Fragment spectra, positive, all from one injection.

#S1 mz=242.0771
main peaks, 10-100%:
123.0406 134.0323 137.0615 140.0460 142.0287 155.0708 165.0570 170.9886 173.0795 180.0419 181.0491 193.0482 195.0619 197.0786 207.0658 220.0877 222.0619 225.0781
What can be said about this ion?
Unassigned. It comes off at 74 s.

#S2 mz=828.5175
main peaks, 10-100%:
89.0596 [C4H9O2+] 133.0854 [C6H13O3+] 177.1126 [C8H17O4+] 811.4944 828.5173
other peaks, 0-10%:
87.0427 134.0876 153.0623 175.0970 [C8H15O4+] 181.0484 265.1563 283.1715 343.0948 [C22H15O4+] 353.2175 [C16H33O8+] 425.2166 [C22H33O8+] 549.1611 812.4975 825.2866
What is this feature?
[M+NH4]+ of C36H74O19; best candidate, uncertain: OCCOCCOCCOCCOCCOCCOCCOCCOCCOCCOCCOCCOCCOCCOCCOCCOCCOCCO. This scan alone may not settle the call. Confidence 0.66. It comes off at 185 s.
Possible structures for C36H74O19 [M+NH4]+ (probability): OCCOCCOCCOCCOCCOCCOCCOCCOCCOCCOCCOCCOCCOCCOCCOCCOCCOCCO: 0.66; none of these: 0.34

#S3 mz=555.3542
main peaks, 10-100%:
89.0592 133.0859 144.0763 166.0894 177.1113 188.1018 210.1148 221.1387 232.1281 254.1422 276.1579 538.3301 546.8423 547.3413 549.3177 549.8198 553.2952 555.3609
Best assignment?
Best ion formula, uncertain: C30H51O9+. This spectrum alone may not be enough to confirm it. Some main peaks are unassigned, so the spectrum may be mixed. It comes off at 202 s.

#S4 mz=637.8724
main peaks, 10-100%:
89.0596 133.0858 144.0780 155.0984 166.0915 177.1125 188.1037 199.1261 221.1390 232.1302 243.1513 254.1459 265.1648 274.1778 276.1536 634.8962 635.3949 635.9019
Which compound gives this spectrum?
Low-mass fragments fit 133.0858 C6H13O3+, 89.0596 C4H9O2+. Often a marker: 133.0858 (polyethylene glycol unit), 89.0596 (polyethylene glycol unit); isomers are possible. It comes off at 211 s.

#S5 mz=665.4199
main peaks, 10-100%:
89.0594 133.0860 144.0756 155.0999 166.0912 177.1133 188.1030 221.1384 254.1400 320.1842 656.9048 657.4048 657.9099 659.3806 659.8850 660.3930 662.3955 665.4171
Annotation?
Low-mass fragments fit 133.0860 C6H13O3+, 89.0594 C4H9O2+. Often a marker: 133.0860 (polyethylene glycol unit), 89.0594 (polyethylene glycol unit); isomers are possible. It comes off at 211 s.

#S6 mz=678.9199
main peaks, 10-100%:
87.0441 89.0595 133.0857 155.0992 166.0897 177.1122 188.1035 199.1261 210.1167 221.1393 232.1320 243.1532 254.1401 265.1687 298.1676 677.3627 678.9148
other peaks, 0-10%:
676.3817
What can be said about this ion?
Low-mass fragments fit 133.0857 C6H13O3+, 89.0595 C4H9O2+, 87.0441 C4H7O2+. Often a marker: 133.0857 (polyethylene glycol unit), 89.0595 (polyethylene glycol unit); isomers are possible. It comes off at 213 s.

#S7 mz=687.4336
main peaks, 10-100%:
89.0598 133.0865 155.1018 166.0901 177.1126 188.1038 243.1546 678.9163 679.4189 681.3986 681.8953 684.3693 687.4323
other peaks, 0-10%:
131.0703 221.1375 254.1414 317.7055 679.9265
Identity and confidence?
Low-mass fragments fit 131.0703 C6H11O3+, 89.0598 C4H9O2+. Often a marker: 89.0598 (polyethylene glycol unit); isomers are possible. It comes off at 214 s.

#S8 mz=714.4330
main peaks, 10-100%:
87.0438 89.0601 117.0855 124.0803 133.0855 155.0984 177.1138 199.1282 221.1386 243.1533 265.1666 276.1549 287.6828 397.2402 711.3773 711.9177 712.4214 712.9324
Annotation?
Low-mass fragments fit 89.0601 C4H9O2+, 87.0438 C4H7O2+. Often a marker: 89.0601 (polyethylene glycol unit); isomers are possible. It comes off at 217 s.

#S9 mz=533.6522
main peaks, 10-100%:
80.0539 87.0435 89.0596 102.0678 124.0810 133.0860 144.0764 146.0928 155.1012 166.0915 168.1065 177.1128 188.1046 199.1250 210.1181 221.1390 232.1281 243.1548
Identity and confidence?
Low-mass fragments fit 144.0764 C5H10N3O2+, 133.0860 C6H13O3+, 89.0596 C4H9O2+, 87.0435 C4H7O2+. Often a marker: 133.0860 (polyethylene glycol unit), 89.0596 (polyethylene glycol unit); isomers are possible. It comes off at 222 s.

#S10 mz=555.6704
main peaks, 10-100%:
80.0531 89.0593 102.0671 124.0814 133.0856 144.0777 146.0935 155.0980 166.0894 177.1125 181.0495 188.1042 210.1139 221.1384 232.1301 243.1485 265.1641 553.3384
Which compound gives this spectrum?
Low-mass fragments fit 133.0856 C6H13O3+, 89.0593 C4H9O2+. Often a marker: 133.0856 (polyethylene glycol unit), 89.0593 (polyethylene glycol unit); isomers are possible. It comes off at 223 s.

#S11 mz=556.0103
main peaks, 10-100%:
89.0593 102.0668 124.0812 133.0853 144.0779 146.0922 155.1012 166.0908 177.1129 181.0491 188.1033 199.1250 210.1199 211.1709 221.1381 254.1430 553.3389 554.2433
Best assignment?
Low-mass fragments fit 146.0922 C5H12N3O2+, 89.0593 C4H9O2+. Often a marker: 89.0593 (polyethylene glycol unit); isomers are possible. It comes off at 224 s.

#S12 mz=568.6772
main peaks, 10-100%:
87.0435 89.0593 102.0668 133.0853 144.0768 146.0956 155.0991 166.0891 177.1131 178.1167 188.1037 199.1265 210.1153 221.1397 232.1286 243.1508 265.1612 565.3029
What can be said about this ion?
Low-mass fragments fit 146.0956 C10H12N+, 144.0768 C5H10N3O2+, 89.0593 C4H9O2+, 87.0435 C4H7O2+. Often a marker: 89.0593 (polyethylene glycol unit); isomers are possible. It comes off at 224 s.

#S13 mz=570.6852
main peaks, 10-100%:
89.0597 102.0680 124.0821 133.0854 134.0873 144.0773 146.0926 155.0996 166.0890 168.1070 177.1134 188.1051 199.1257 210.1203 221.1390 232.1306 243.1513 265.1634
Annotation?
Low-mass fragments fit 89.0597 C4H9O2+. Often a marker: 89.0597 (polyethylene glycol unit); isomers are possible. It comes off at 225 s.

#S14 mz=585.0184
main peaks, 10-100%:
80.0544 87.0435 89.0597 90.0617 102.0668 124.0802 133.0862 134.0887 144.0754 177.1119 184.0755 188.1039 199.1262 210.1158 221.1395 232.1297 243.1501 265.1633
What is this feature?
Low-mass fragments fit 133.0862 C6H13O3+, 89.0597 C4H9O2+, 87.0435 C4H7O2+. Often a marker: 133.0862 (polyethylene glycol unit), 89.0597 (polyethylene glycol unit); isomers are possible. It comes off at 226 s.

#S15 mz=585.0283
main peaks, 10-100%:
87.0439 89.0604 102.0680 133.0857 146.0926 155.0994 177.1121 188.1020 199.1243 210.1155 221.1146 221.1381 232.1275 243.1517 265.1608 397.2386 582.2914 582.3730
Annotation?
Low-mass fragments fit 133.0857 C6H13O3+, 87.0439 C4H7O2+. Often a marker: 133.0857 (polyethylene glycol unit); isomers are possible. It comes off at 227 s.
